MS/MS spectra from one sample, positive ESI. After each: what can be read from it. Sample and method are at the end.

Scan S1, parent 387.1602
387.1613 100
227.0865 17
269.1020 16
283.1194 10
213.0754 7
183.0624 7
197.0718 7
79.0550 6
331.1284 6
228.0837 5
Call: Small ions: 79.0550 C6H7+. Formula candidates: C17H27N2O6S+ 0.09. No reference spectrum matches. Observed at 81 s.

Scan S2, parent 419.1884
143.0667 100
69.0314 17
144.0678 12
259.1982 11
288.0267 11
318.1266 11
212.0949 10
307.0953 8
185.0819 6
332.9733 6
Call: Formula: undetermined. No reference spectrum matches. Observed at 86 s.

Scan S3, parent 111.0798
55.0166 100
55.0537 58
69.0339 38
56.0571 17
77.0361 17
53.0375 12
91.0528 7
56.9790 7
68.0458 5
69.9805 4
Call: Likely formula C7H10O ([M+H]+, ion C7H11O+). Estimated probability 0.88. Observed at 91 s.
Candidates for C7H10O [M+H]+, with the chance of each: 1-methylbicyclo[2.2.0]hexan-2-one, CC12CCC1CC2=O, p=0.08; 1-(3-methylidenecyclobutyl)ethanone, C=C1CC(C(C)=O)C1, p=0.06; 3-ethenyl-3-methylcyclobutan-1-one, C=CC1(C)CC(=O)C1, p=0.04; not listed, p=0.82
Peak assignments: 53.0375 C4H5+; 55.0166 C3H3O+; 55.0537 C4H7+; 69.0339 C4H5O+

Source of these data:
Sample origin: Antarctic bacteria
MS platform: Agilent QTOF
Medium: CGA
Treatment: sodium nitroprusside (SNP)
Title: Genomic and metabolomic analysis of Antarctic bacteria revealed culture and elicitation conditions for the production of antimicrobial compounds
